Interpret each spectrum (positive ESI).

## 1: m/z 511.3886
{86.098 : 2 / 125.000 : 4 "C2H6O4P+" / 184.074 : 100 "C5H15NO4P+" / 185.077 : 30 / 493.349 : 7}
Result: Ion C25H56N2O6P+, likely [M+NH4]+ of C25H52NO6P; structure open. Class: Glycerophospholipids. It comes off at 1.7 min.

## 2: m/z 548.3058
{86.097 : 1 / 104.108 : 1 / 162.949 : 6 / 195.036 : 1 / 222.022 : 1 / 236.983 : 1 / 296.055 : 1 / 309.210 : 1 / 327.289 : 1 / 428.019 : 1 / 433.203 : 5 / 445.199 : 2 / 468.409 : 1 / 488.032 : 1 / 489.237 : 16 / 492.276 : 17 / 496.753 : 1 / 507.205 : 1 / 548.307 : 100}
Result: Precursor loses C3H9N to 489.237. Fragments with one fitting formula: 104.108 C5H14NO+. It comes off at 1.8 min.

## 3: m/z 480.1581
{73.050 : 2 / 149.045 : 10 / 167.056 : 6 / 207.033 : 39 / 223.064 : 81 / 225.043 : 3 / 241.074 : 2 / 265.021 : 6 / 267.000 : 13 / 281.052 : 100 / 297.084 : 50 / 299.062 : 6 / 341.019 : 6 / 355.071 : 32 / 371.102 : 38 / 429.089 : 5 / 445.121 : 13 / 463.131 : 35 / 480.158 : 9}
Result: Precursor loses NH3 to 463.131, H2O + NH3 to 445.121. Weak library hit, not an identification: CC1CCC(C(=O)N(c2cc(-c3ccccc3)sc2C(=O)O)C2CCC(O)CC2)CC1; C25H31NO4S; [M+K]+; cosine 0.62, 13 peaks. It comes off at 2.0 min.

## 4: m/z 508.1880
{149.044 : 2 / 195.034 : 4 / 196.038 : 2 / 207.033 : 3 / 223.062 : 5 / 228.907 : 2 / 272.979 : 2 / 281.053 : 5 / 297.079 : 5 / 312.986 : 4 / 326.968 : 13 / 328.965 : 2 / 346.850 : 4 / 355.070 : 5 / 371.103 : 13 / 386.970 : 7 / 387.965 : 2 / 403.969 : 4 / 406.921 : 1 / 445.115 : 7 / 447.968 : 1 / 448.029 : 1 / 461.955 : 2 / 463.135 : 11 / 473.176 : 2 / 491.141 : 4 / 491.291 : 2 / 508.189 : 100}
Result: Precursor loses C2H7N to 463.135. It comes off at 2.0 min.

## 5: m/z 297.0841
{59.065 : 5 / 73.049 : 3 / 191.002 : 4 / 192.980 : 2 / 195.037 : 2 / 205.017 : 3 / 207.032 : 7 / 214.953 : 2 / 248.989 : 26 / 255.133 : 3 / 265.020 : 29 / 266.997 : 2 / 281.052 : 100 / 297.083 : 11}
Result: Likely siloxane background ion. It comes off at 2.1 min.

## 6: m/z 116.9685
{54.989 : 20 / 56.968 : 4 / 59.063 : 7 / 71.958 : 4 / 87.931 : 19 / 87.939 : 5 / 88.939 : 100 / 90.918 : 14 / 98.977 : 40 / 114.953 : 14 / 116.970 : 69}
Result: Likely inorganic or metal-containing ion. It comes off at 2.2 min.

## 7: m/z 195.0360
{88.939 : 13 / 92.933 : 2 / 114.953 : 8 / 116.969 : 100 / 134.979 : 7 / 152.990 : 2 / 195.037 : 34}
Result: Likely inorganic or metal-containing ion. It comes off at 2.2 min.

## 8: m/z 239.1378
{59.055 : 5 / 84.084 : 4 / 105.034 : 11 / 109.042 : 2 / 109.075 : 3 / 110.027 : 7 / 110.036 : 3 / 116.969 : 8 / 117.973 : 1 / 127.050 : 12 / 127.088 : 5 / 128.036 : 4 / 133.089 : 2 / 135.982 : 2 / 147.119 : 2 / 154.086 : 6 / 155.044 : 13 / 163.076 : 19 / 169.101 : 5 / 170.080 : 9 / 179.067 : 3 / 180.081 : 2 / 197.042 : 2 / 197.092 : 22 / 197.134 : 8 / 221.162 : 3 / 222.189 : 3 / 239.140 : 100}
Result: Precursor loses C3H6 to 197.092. Fragments with one fitting formula: 127.088 C6H11N2O+. Candidate ion formulas, none certain: C12H19N2O3+ (score 0.26, explains 62%). It comes off at 2.2 min.

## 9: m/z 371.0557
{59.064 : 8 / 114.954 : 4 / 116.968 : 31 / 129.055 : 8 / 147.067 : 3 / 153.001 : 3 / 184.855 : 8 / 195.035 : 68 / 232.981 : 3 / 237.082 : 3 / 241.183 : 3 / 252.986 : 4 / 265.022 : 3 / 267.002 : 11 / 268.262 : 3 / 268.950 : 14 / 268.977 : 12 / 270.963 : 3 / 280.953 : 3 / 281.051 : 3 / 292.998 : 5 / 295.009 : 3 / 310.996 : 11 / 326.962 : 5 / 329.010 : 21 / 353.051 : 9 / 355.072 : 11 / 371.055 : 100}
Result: Likely metal adduct ion. This scan alone may not settle the call. It comes off at 2.2 min.

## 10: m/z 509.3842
{106.066 : 8 "C7H8N+" / 130.159 : 10 "C8H20N+" / 132.045 : 6 "C8H6NO+" / 225.103 : 2 / 327.967 : 5 / 354.254 : 100 "C22H32N3O+" / 380.234 : 23 "C23H30N3O2+" / 509.385 : 92 "C31H49N4O2+ (precursor)"}
Result: Tentatively CCCCCCCCNC(=O)Nc1ccc(Cc2ccc(NC(=O)NCCCCCCCC)cc2)cc1 (C31H48N4O2, [M+H]+). It comes off at 2.3 min.
Ranked candidates for C31H48N4O2 [M+H]+: CCCCCCCCNC(=O)Nc1ccc(Cc2ccc(NC(=O)NCCCCCCCC)cc2)cc1, p=0.62 | CCCCC(CC)CNC(=O)Nc1ccc(Cc2ccc(NC(=O)NCC(CC)CCCC)cc2)cc1, p=0.04 | other, p=0.34

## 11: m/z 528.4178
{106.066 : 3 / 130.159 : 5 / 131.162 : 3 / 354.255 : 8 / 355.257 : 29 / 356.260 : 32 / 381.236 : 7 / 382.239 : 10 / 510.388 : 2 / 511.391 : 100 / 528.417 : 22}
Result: Precursor loses NH3 to 511.391. Fragments with one fitting formula: 130.159 C8H20N+. Candidate ion formulas, none certain: C29H58N3O3S+ (score 0.10, explains 77%). It comes off at 2.3 min.

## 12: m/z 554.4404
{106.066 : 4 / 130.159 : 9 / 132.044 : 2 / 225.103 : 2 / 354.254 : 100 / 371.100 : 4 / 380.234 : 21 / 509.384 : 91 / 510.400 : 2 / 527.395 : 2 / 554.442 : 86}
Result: Precursor loses C2H7N to 509.384. Fragments with one fitting formula: 130.159 C8H20N+. It comes off at 2.3 min.

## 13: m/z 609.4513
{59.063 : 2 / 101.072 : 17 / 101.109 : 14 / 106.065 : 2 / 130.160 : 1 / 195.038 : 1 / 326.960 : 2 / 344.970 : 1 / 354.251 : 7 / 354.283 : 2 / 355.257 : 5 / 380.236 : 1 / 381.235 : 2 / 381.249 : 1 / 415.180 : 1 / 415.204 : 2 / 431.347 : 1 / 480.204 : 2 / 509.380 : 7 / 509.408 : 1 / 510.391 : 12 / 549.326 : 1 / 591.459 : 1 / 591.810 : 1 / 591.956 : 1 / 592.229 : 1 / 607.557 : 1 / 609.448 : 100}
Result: Fragments with one fitting formula: 101.109 C5H13N2+, 101.072 C4H9N2O+. It comes off at 2.4 min.

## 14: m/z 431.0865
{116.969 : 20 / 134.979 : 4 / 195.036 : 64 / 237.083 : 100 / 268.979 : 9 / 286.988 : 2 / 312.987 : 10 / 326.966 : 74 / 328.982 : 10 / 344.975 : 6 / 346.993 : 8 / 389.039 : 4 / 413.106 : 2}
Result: Candidate ion formulas, none certain: C15H19N4O9S+ (score 0.27, explains 88%). It comes off at 2.4 min.

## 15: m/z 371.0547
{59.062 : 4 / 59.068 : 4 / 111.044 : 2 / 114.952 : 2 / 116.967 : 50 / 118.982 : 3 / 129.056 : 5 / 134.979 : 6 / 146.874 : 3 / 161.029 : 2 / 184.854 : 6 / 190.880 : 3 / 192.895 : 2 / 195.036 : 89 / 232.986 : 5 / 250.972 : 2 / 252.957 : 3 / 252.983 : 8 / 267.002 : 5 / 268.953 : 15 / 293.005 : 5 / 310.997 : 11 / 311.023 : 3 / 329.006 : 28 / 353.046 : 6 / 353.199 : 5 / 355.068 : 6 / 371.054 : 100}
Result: Likely metal adduct ion. It comes off at 2.6 min.

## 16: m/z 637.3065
{337.025 : 6 / 393.089 : 6 "C15H23O8P2+" / 469.119 : 3 "C21H27O8P2+" / 525.182 : 18 "C25H35O8P2+" / 581.244 : 59 "C29H43O8P2+ loss of C4H8" / 637.306 : 100 "C33H51O8P2+ (precursor)"}
Result: Tentative composition C33H51O8P2+. Another ion of the same compound would help confirm this. It comes off at 2.6 min.

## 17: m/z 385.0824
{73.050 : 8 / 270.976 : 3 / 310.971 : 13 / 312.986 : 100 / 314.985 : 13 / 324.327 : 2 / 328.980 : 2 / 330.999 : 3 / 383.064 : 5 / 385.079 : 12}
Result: Likely inorganic or metal-containing ion. It comes off at 2.7 min.

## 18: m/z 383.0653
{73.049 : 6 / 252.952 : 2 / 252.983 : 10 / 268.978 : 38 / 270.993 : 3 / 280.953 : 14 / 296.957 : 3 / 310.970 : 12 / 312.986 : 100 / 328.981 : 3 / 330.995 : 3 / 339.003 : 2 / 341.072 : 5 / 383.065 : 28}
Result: Likely inorganic or metal-containing ion. It comes off at 2.7 min.

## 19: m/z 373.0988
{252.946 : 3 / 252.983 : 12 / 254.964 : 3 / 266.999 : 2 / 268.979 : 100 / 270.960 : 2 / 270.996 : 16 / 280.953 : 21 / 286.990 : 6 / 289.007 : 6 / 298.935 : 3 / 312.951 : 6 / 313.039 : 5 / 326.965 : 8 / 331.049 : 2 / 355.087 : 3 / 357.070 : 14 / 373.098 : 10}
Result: Likely metal adduct ion. It comes off at 2.8 min.

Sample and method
Source: Homo sapiens
Run type: standard
Title: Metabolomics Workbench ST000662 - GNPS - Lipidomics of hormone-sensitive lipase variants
